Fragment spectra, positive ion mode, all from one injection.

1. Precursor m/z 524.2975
strong (>30%): 106.050 [C3H8NO3+] 339.289 [C21H39O3+] 361.273 [C23H37O3+] 411.326 481.232
medium (5-30%): 95.086 [C7H11+] 100.076 [C5H10NO+] 109.101 [C8H13+] 120.966 164.008 357.254 [C20H38O3P+] 369.257 [C21H38O3P+] 383.255 [C18H40O6P+] 410.320
Result: Likely the lipid LPS 18:1 (C24H46NO9P, [M+H]+). Retention time: 17.8 min.

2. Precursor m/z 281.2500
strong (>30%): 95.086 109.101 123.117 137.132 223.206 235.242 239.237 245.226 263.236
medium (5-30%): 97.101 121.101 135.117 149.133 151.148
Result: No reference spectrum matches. Formula: undetermined. Retention time: 17.8 min.

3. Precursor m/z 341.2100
strong (>30%): 105.033 [C7H5O+] 181.101 [C14H13+] 341.207
medium (5-30%): 190.131 218.126 221.096
weak (<5%): 91.054 [C7H7+] 135.080 [C9H11O+] 149.060 149.096 189.128 [C13H17O+] 217.122 219.140 323.143
Result: Best ion formula, uncertain: C22H29O3+. Retention time: 17.9 min.

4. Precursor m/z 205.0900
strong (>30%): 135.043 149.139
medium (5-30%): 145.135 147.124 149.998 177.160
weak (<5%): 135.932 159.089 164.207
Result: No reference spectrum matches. Formula: undetermined. Retention time: 17.9 min.

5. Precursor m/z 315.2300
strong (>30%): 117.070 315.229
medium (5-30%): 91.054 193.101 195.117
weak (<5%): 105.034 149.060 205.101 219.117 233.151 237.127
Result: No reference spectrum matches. Formula candidates: C21H31O2+ (55% of fragment height). By mass alone: 117.070 C9H9+, 91.054 C7H7+. Possible markers: 91.054 (benzyl or tropylium). Retention time: 17.9 min.

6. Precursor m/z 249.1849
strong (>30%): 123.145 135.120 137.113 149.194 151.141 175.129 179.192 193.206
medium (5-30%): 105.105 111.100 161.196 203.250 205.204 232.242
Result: Best ion formula, uncertain: C16H25O2+. This scan alone may not settle the call. Much of the strong signal is not assigned to this ion. Retention time: 17.9 min.

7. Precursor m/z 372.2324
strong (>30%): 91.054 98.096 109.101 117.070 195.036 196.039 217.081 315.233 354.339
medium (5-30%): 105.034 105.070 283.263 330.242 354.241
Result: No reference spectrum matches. Formula: undetermined. By mass alone: 117.070 C9H9+, 109.101 C8H13+, 105.070 C8H9+, 98.096 C6H12N+, 91.054 C7H7+. Possible markers: 91.054 (benzyl or tropylium). Retention time: 18.0 min.

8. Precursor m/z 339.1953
strong (>30%): 189.127 [C13H17O+] 217.122 [C14H17O2+] 283.146 339.195 [C22H27O3+ (precursor)]
medium (5-30%): 135.080 [C9H11O+] 147.080 [C10H11O+] 149.060 [C9H9O2+] 149.096 [C10H13O+] 151.075 [C9H11O2+] 175.112 [C12H15O+] 189.091 [C12H13O2+] 227.083 321.185 [C22H25O2+ (loss of H2O)]
weak (<5%): 109.101 [C8H13+]
Result: Composition C22H27O3+; not identified further. Retention time: 18.0 min.

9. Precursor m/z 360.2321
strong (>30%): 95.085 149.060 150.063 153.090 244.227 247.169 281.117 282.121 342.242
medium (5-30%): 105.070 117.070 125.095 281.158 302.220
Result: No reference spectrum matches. Formula: undetermined. By mass alone: 117.070 C9H9+, 105.070 C8H9+, 95.085 C7H11+. Retention time: 18.0 min.

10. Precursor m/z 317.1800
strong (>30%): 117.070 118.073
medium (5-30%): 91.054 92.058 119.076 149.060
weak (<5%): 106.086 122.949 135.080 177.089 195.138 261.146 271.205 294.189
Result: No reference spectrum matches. Formula: undetermined. By mass alone: 117.070 C9H9+, 91.054 C7H7+. Retention time: 18.1 min.

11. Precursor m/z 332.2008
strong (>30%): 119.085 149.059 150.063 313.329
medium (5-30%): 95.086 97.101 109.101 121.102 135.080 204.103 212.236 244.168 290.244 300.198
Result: Best ion formula, uncertain: C23H26NO+. Another ion of the same compound would help confirm this. Retention time: 18.1 min.

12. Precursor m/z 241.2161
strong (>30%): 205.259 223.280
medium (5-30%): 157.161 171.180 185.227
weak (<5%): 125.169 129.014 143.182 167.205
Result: Best ion formula, uncertain: C15H29O2+. Much of the strong signal is not assigned to this ion. Retention time: 18.1 min.

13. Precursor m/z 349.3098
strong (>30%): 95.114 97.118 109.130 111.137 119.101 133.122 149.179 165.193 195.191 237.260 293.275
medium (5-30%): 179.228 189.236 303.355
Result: Composition C23H41O2+; not identified further. This scan alone may not settle the call. Much of the strong signal is not assigned to this ion. Retention time: 18.2 min.

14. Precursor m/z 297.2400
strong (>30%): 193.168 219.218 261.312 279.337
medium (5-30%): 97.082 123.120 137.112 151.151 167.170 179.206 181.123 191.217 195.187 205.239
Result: Composition C18H33O3+; not identified further. This scan alone may not settle the call. Much of the strong signal is not assigned to this ion. Retention time: 18.2 min.

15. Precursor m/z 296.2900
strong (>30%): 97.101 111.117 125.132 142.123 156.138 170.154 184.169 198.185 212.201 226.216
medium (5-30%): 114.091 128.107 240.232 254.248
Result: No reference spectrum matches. Formula: undetermined. Retention time: 18.2 min.

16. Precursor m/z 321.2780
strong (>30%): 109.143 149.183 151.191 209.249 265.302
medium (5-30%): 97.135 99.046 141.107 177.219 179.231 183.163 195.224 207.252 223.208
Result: Composition C21H37O2+; not identified further. This scan alone may not settle the call. Much of the strong signal is not assigned to this ion. Retention time: 18.3 min.

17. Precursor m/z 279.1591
strong (>30%): 149.023 [C8H5O3+]
medium (5-30%): 95.086 [C7H11+] 109.101 [C8H13+] 121.101 [C9H13+] 123.117 [C9H15+] 141.127 [C9H17O+] 261.221
weak (<5%): 97.101 135.117 137.096 137.132 149.133 221.190 223.169
Result: Likely formula C16H22O4 ([M+H]+, ion C16H23O4+). Class: Benzene and substituted derivatives. Retention time: 18.4 min.
Candidates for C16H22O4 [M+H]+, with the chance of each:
Dibutyl phthalate, CCCCOC(=O)c1ccccc1C(=O)OCCCC, p=20%
Diisobutyl phthalate, CC(C)COC(=O)c1ccccc1C(=O)OCC(C)C, p=11%
MEHP, CCCCC(CC)COC(=O)c1ccccc1C(=O)O, p=6%
Octyl hydrogen phthalate, CCCCCCCCOC(=O)c1ccccc1C(=O)O, p=4%
not listed, p=59%

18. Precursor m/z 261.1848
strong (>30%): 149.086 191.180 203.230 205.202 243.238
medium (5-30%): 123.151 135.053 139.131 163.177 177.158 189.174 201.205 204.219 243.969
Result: Composition C17H25O2+; not identified further. This scan alone may not settle the call. Much of the strong signal is not assigned to this ion. Retention time: 18.4 min.

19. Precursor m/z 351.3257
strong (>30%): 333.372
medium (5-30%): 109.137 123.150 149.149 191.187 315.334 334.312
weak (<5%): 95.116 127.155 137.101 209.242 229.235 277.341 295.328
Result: Best ion formula, uncertain: C23H43O2+. This scan alone may not settle the call. Much of the strong signal is not assigned to this ion. Retention time: 18.4 min.

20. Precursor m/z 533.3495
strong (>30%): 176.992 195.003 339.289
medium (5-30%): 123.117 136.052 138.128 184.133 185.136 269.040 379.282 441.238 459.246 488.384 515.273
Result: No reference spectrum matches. Formula: undetermined. By mass alone: 138.128 C9H16N+, 123.117 C9H15+. Retention time: 18.5 min.

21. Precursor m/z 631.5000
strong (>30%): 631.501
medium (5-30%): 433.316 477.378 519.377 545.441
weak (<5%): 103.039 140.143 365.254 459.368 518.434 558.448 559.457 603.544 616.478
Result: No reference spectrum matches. Formula: undetermined. By mass alone: 140.143 C9H18N+, 103.039 C4H7O3+. Retention time: 18.5 min.

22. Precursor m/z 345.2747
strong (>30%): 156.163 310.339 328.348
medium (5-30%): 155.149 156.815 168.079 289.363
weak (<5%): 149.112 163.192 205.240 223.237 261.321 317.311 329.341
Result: Best ion formula, uncertain: C21H38NaO2+. Another ion of the same compound would help confirm this. Much of the strong signal is not assigned to this ion. Retention time: 18.6 min.

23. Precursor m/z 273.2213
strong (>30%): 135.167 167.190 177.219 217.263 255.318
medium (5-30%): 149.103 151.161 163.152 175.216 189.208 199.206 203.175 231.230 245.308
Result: Composition C19H29O+; not identified further. This scan alone may not settle the call. Much of the strong signal is not assigned to this ion. Retention time: 18.6 min.

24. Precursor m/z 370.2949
strong (>30%): 121.065 165.091 227.128 352.321
medium (5-30%): 94.087 95.085 109.101 133.086 139.076 310.309 328.081 335.293 338.150 340.316
Result: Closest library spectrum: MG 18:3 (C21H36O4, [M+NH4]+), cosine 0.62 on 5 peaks; too weak to name it. Formula candidates: C21H40NO4+ (61% of fragment height). If C21H40NO4+: peaks explained: 227.128 C12H19O4+, 165.091 C10H13O2+, 139.076 C8H11O2+, 121.065 C8H9O+, 109.101 C8H13+, 95.085 C7H11+. Retention time: 18.6 min.

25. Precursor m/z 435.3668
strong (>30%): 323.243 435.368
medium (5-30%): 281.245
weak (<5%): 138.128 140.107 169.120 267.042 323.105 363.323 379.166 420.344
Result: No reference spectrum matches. Formula candidates: C24H51O6+ (35% of fragment height). Retention time: 18.6 min.

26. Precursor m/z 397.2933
strong (>30%): 109.101 [C8H13+] 121.065 [C8H9O+] 123.117 [C9H15+] 149.060 [C9H9O2+] 165.091 [C10H13O2+]
medium (5-30%): 95.086 [C7H11+] 99.092 133.086 135.080 [C9H11O+] 140.143 151.148 [C11H19+] 163.112 [C11H15O+] 247.206 [C17H27O+] 341.224
Result: [M+H]+ of C23H40O5; a weak lead is nonoxynol 4, CCCCCCCCCc1ccc(OCCOCCOCCOCCO)cc1 or something close to it. Retention time: 18.7 min.
Candidates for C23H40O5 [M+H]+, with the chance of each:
nonoxynol 4, CCCCCCCCCc1ccc(OCCOCCOCCOCCO)cc1, p=8%
CCCCCCC(C)(C)c1ccc(OCCOCCOCCOCCO)cc1, p=6%
not listed, p=86%

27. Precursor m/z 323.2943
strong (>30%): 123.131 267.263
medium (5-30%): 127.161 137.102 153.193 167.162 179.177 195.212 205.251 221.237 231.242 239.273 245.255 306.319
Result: Composition C21H39O2+; not identified further. This scan alone may not settle the call. Much of the strong signal is not assigned to this ion. Retention time: 18.7 min.

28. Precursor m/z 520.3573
strong (>30%): 104.107 184.073 [C5H15NO4P+] 363.172 [C20H28O4P+] 419.234 [C24H36O4P+]
medium (5-30%): 307.109 [C16H20O4P+] 475.299 [C28H44O4P+ (loss of C2H7N)] 502.329
Result: Best ion formula, uncertain: C30H51NO4P+. Retention time: 18.7 min.

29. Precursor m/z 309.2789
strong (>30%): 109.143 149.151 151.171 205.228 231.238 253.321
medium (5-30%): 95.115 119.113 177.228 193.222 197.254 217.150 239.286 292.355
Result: Composition C20H37O2+; not identified further. This scan alone may not settle the call. Much of the strong signal is not assigned to this ion. Retention time: 18.8 min.

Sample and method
Source: Homo sapiens
Instrument: LTQ Orbitrap Velos
Preparation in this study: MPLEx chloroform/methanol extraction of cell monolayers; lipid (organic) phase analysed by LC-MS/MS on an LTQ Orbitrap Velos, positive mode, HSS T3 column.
Material: primary human airway epithelial cells
Method: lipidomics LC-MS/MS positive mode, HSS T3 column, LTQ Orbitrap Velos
Time: 48 h
Treatment: mock infection
Dataset: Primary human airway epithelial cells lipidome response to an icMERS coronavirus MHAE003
